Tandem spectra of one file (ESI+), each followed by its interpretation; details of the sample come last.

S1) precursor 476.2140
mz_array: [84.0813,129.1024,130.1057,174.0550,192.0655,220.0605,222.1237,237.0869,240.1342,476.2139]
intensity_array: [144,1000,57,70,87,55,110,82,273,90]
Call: Ion formula probably C22H30N5O7+. Observed at 6.0 min.
Fragment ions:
- m/z 476.2139 C22H30N5O7+ precursor
- m/z 240.1342 C11H18N3O3+
- m/z 237.0869 C11H13N2O4+
- m/z 222.1237 C11H16N3O2+
- m/z 220.0605 C11H10NO4+
- m/z 192.0655 C10H10NO3+
- m/z 174.0550 C10H8NO2+
- m/z 129.1024 C6H13N2O+
- m/z 84.0813 C5H10N+

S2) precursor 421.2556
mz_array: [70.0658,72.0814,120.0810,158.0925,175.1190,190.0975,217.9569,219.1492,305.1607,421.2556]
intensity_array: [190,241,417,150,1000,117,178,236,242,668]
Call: Tentatively Val-Phe-Arg, CC(C)C(N)C(=O)NC(Cc1ccccc1)C(=O)NC(CCCN=C(N)N)C(=O)O or a related isomer (C20H32N6O4, [M+H]+). Class: Polypeptides. Observed at 6.5 min.
Candidates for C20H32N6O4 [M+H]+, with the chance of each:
- Val-Phe-Arg, CC(C)C(N)C(=O)NC(Cc1ccccc1)C(=O)NC(CCCN=C(N)N)C(=O)O (0.64)
- other (0.36)
Fragment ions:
- m/z 421.2556 C20H33N6O4+ precursor
- m/z 305.1607 C15H21N4O3+
- m/z 219.1492 C13H19N2O+
- m/z 190.0975 C10H12N3O+
- m/z 175.1190 C6H15N4O2+
- m/z 158.0925 C6H12N3O2+
- m/z 120.0810 C8H10N+
- m/z 72.0814 C4H10N+
- m/z 70.0658 C4H8N+

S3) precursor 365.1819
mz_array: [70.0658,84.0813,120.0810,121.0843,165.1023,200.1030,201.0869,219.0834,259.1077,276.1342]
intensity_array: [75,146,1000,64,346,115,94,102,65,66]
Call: Tentatively Phe-Gln-Ala, CC(NC(=O)C(CCC(N)=O)NC(=O)C(N)Cc1ccccc1)C(=O)O or a related isomer (C17H24N4O5, [M+H]+). Observed at 5.3 min.
Candidates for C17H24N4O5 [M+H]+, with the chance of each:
- Phe-Gln-Ala, CC(NC(=O)C(CCC(N)=O)NC(=O)C(N)Cc1ccccc1)C(=O)O (0.68)
- other (0.32)
Fragment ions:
- m/z 276.1342 C14H18N3O3+ (loss of C3H7NO2)
- m/z 259.1077 C14H15N2O3+
- m/z 201.0869 C8H13N2O4+
- m/z 200.1030 C8H14N3O3+
- m/z 165.1023 C9H13N2O+
- m/z 120.0810 C8H10N+
- m/z 84.0813 C5H10N+
- m/z 70.0658 C4H8N+

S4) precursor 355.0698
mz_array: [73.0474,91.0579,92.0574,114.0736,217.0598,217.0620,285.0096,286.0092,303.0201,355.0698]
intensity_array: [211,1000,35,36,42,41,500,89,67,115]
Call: Reads as siloxane background ion. Observed at 7.6 min.

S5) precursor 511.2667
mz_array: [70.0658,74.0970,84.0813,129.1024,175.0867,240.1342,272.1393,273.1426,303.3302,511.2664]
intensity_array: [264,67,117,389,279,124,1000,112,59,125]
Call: Tentative formulas, best first: C26H35N6O5+ (88% of fragment height). Fragments with one fitting formula: 129.1024 C6H13N2O+, 84.0813 C5H10N+, 74.0970 C4H12N+, 70.0658 C4H8N+. Possible markers: 70.0658 (proline immonium). Observed at 7.4 min.

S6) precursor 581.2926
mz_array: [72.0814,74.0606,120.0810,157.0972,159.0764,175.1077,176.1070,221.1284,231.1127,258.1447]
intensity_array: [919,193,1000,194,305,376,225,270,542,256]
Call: Tentative formulas, best first: C26H41N6O9+ (100% of fragment height). Fragments with one fitting formula: 159.0764 C6H11N2O3+, 120.0810 C8H10N+, 74.0606 C3H8NO+, 72.0814 C4H10N+. Possible markers: 120.0810 (phenylalanine immonium). Observed at 7.1 min.

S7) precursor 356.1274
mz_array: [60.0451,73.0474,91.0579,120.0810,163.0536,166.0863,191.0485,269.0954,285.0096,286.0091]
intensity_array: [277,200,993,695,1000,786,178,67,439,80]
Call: Tentatively Ser-Cys-Phe, NC(CO)C(=O)NC(CS)C(=O)NC(Cc1ccccc1)C(=O)O or a related isomer (C15H21N3O5S, [M+H]+). Class: Polypeptides. Observed at 7.4 min.
Candidates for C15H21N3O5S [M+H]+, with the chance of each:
- Ser-Cys-Phe, NC(CO)C(=O)NC(CS)C(=O)NC(Cc1ccccc1)C(=O)O (0.51)
- other (0.49)
Fragment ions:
- m/z 269.0954 C12H17N2O3S+ (loss of C3H5NO2)
- m/z 191.0485 C6H11N2O3S+
- m/z 166.0863 C9H12NO2+
- m/z 163.0536 C5H11N2O2S+
- m/z 120.0810 C8H10N+
- m/z 91.0579 C4H11S+
- m/z 60.0451 C2H6NO+

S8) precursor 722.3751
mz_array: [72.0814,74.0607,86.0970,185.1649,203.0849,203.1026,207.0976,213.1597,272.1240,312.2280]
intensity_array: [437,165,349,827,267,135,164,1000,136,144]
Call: Fragments with one fitting formula: 86.0970 C5H12N+, 74.0607 C3H8NO+, 72.0814 C4H10N+. Possible markers: 86.0970 (leucine or isoleucine immonium). Observed at 7.3 min.

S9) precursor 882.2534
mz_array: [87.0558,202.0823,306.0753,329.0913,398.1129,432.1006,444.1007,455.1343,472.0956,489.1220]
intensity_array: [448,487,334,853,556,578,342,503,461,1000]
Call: Fragments with one fitting formula: 87.0558 C3H7N2O+. Observed at 5.6 min.

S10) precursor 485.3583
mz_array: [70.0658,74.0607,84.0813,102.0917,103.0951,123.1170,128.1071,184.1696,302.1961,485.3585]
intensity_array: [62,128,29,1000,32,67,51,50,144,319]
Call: Likely CC1(C)CC(OC(=O)CCC(=O)OC2CC(C)(C)N(CCO)C(C)(C)C2)CC(C)(C)N1CCO (C26H48N2O6, [M+H]+). Class: Piperidines. Observed at 5.5 min.
Candidates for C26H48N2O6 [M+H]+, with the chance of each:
- CC1(C)CC(OC(=O)CCC(=O)OC2CC(C)(C)N(CCO)C(C)(C)C2)CC(C)(C)N1CCO (0.71)
- CCON1C(C)(C)CC(OC(=O)CCC(=O)OC2CC(C)(C)N(OCC)C(C)(C)C2)CC1(C)C (0.04)
- other (0.25)
Fragment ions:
- m/z 485.3585 C26H49N2O6+ precursor
- m/z 302.1961 C15H28NO5+ from *OC(=O)CCC(=O)OC1CC(C)(C)N(CCO)C(C)(C)C1
- m/z 184.1696 C11H22NO+ from *C1CC(C)(C)N(CCO)C(C)(C)C1
- m/z 128.1071 C7H14NO+
- m/z 123.1170 C9H15+
- m/z 102.0917 C5H12NO+
- m/z 74.0607 C3H8NO+
- m/z 70.0658 C4H8N+

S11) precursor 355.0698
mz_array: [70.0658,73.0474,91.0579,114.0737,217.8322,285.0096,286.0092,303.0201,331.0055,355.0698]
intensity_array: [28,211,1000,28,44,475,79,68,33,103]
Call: Reads as siloxane background ion. Observed at 7.1 min.

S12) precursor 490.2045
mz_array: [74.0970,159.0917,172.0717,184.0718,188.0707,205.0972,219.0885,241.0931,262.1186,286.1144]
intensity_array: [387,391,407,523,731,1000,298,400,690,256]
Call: Tentative formulas, best first: C21H28N7O7+ (96% of fragment height). Fragments with one fitting formula: 172.0717 C6H10N3O3+, 159.0917 C10H11N2+, 74.0970 C4H12N+. Possible markers: 159.0917 (tryptophan immonium). Observed at 7.0 min.

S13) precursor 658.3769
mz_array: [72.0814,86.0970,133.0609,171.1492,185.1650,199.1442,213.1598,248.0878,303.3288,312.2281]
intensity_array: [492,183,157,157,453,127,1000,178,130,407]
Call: Fragments with one fitting formula: 86.0970 C5H12N+, 72.0814 C4H10N+. Possible markers: 86.0970 (leucine or isoleucine immonium). Observed at 7.2 min.

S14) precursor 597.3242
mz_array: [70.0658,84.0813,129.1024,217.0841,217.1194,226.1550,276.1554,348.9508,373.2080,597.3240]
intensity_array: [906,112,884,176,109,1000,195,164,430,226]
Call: Tentative formulas, best first: C27H45N6O9+ (87% of fragment height). Fragments with one fitting formula: 129.1024 C6H13N2O+, 84.0813 C5H10N+, 70.0658 C4H8N+. Possible markers: 70.0658 (proline immonium). Observed at 7.7 min.

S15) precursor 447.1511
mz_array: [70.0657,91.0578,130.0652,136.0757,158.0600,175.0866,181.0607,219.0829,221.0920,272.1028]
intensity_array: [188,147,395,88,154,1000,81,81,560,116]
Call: Tentative formulas, best first: C20H23N4O8+ (81% of fragment height); C21H27N4O3S2+ (93% of fragment height). Fragments with one fitting formula: 130.0652 C9H8N+, 70.0657 C4H8N+. Possible markers: 130.0652 (indole methylene), 70.0657 (proline immonium). Observed at 6.9 min.

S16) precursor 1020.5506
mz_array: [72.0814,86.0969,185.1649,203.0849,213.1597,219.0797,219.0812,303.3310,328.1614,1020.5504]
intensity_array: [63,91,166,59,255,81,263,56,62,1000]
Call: Fragments with one fitting formula: 86.0969 C5H12N+, 72.0814 C4H10N+. Possible markers: 86.0969 (leucine or isoleucine immonium). Observed at 7.2 min.

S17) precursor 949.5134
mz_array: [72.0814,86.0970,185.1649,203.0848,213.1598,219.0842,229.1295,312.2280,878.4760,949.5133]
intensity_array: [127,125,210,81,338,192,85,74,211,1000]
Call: Fragments with one fitting formula: 86.0970 C5H12N+, 72.0814 C4H10N+. Possible markers: 86.0970 (leucine or isoleucine immonium). Observed at 7.1 min.

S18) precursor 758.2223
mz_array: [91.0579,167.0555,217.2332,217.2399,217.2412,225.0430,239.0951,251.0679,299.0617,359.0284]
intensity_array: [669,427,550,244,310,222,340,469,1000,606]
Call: Reads as siloxane background ion. This scan alone may not settle the call. Observed at 5.4 min.

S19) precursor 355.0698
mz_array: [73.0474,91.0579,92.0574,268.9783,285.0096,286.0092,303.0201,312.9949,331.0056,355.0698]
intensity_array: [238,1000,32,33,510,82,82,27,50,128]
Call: Reads as siloxane background ion. Observed at 5.9 min.

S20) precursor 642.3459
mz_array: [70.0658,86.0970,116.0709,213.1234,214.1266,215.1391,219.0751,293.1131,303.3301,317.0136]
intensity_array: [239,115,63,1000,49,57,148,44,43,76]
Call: Ion formula probably C28H48N7O10+. Observed at 5.9 min.
Fragment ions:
- m/z 293.1131 C14H17N2O5+
- m/z 215.1391 C10H19N2O3+
- m/z 213.1234 C10H17N2O3+
- m/z 116.0709 C5H10NO2+
- m/z 86.0970 C5H12N+
- m/z 70.0658 C4H8N+

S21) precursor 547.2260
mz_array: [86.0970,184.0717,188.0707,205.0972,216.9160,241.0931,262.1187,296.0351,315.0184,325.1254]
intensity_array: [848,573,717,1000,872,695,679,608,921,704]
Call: Fragments with one fitting formula: 86.0970 C5H12N+. Observed at 7.0 min.

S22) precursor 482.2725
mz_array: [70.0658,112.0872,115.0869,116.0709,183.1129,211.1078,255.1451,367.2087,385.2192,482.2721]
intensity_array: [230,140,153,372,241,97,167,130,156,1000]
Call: Likely formula C21H35N7O6 ([M+H]+, ion C21H36N7O6+). Class: Polypeptides. This scan alone may not settle the call. Observed at 5.2 min.
Fragment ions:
- m/z 482.2721 C21H36N7O6+ precursor
- m/z 385.2192 C16H29N6O5+ (loss of C5H7NO)
- m/z 367.2087 C16H27N6O4+
- m/z 255.1451 C11H19N4O3+
- m/z 211.1078 C10H15N2O3+
- m/z 183.1129 C9H15N2O2+
- m/z 116.0709 C5H10NO2+
- m/z 115.0869 C5H11N2O+
- m/z 112.0872 C5H10N3+
- m/z 70.0658 C4H8N+

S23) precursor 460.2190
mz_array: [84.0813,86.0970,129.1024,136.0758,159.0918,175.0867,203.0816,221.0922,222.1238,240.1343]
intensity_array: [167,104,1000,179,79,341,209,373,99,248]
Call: Likely formula C22H29N5O6 ([M+H]+, ion C22H30N5O6+). Class: Carboxylic acids and derivatives. Observed at 6.7 min.
Candidates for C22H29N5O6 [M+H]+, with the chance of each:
- NCCCCC(NC(=O)C1CCC(=O)N1)C(=O)NC(Cc1c[nH]c2ccc(O)cc12)C(=O)O (in silico) (0.17)
- NCCCCC(NC(=O)C1CCC(=O)N1)C(=O)NC(CC1C(=O)Nc2ccccc21)C(=O)O (in silico) (0.03)
- other (0.80)
Fragment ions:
- m/z 240.1343 C11H18N3O3+
- m/z 222.1238 C11H16N3O2+
- m/z 221.0922 C11H13N2O3+
- m/z 203.0816 C11H11N2O2+
- m/z 175.0867 C10H11N2O+
- m/z 159.0918 C10H11N2+
- m/z 136.0758 C8H10NO+
- m/z 129.1024 C6H13N2O+
- m/z 86.0970 C5H12N+
- m/z 84.0813 C5H10N+

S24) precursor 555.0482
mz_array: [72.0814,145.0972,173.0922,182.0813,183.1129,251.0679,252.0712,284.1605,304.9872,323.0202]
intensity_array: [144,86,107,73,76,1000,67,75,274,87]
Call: Fragments with one fitting formula: 173.0922 C7H13N2O3+, 145.0972 C6H13N2O2+, 72.0814 C4H10N+. Observed at 5.4 min.

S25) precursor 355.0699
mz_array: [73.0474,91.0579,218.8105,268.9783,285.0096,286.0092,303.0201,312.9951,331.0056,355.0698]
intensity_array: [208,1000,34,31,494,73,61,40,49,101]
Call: Reads as siloxane background ion. Observed at 5.3 min.

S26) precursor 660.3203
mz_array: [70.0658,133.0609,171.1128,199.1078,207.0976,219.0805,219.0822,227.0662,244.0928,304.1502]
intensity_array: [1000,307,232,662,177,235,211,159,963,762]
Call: Fragments with one fitting formula: 70.0658 C4H8N+. Possible markers: 70.0658 (proline immonium). Observed at 5.5 min.

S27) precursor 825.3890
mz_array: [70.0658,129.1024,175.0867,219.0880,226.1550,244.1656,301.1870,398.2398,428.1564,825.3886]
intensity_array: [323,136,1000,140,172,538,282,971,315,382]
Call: Likely formula C38H52N10O11 ([M+H]+, ion C38H53N10O11+). Observed at 7.8 min.
Fragment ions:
- m/z 825.3886 C38H53N10O11+ precursor
- m/z 301.1870 C13H25N4O4+
- m/z 244.1656 C11H22N3O3+
- m/z 226.1550 C11H20N3O2+
- m/z 219.0880 C10H11N4O2+
- m/z 175.0867 C10H11N2O+
- m/z 129.1024 C6H13N2O+
- m/z 70.0658 C4H8N+

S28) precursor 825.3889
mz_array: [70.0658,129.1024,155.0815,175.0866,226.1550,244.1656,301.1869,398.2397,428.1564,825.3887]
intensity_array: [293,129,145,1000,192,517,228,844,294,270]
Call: Ion formula probably C38H53N10O11+. Observed at 7.3 min.
Fragment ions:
- m/z 825.3887 C38H53N10O11+ precursor
- m/z 301.1869 C13H25N4O4+
- m/z 244.1656 C11H22N3O3+
- m/z 226.1550 C11H20N3O2+
- m/z 175.0866 C10H11N2O+
- m/z 155.0815 C7H11N2O2+
- m/z 129.1024 C6H13N2O+
- m/z 70.0658 C4H8N+

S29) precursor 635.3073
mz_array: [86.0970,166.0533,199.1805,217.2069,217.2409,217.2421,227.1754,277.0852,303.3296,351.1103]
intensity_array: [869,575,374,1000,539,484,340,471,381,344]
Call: Ion formula probably C34H43N4O8+. The call may need more than this one scan. Observed at 5.4 min.
Fragment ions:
- m/z 351.1103 C18H15N4O4+
- m/z 277.0852 C16H11N3O2+•
- m/z 227.1754 C12H23N2O2+
- m/z 199.1805 C11H23N2O+
- m/z 166.0533 C11H6N2+•
- m/z 86.0970 C5H12N+

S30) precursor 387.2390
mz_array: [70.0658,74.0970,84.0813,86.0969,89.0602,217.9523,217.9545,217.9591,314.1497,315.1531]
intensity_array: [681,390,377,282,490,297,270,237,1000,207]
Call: Fragments with one fitting formula: 89.0602 C4H9O2+, 86.0969 C5H12N+, 84.0813 C5H10N+, 74.0970 C4H12N+, 70.0658 C4H8N+. Possible markers: 89.0602 (polyethylene glycol unit), 86.0969 (leucine or isoleucine immonium), 84.0813 (lysine or pipecolate immonium). Observed at 6.9 min.

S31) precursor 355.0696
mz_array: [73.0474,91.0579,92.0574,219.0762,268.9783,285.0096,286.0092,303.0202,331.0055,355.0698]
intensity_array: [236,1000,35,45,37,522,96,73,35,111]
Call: Reads as siloxane background ion. Observed at 6.5 min.

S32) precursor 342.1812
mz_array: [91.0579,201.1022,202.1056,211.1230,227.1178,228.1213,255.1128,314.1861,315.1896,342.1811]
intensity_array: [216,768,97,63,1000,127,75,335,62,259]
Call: Ion formula probably C19H24N3O3+. Observed at 5.5 min.
Fragment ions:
- m/z 342.1811 C19H24N3O3+ precursor
- m/z 314.1861 C18H24N3O2+ (loss of CO)
- m/z 255.1128 C15H15N2O2+ (loss of C4H9NO)
- m/z 227.1178 C14H15N2O+
- m/z 211.1230 C14H15N2+
- m/z 201.1022 C12H13N2O+

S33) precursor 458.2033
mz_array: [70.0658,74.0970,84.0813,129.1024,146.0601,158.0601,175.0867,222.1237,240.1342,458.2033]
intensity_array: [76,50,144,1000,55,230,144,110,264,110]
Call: Tentative formulas, best first: C22H28N5O6+ (85% of fragment height). Fragments with one fitting formula: 129.1024 C6H13N2O+, 84.0813 C5H10N+, 70.0658 C4H8N+. Observed at 7.5 min.

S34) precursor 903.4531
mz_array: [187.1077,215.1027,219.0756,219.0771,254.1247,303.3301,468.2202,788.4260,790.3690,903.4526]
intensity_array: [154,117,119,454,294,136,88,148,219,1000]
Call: Not annotated. Observed at 6.8 min.

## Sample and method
Species: Vipera
MS platform: Q Exactive HF
Preparation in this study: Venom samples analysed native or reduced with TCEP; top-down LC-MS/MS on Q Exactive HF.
Material: venom
Treatment: reduced with TCEP
Title: Top-down venomics of 12 turkish viper species
Keywords: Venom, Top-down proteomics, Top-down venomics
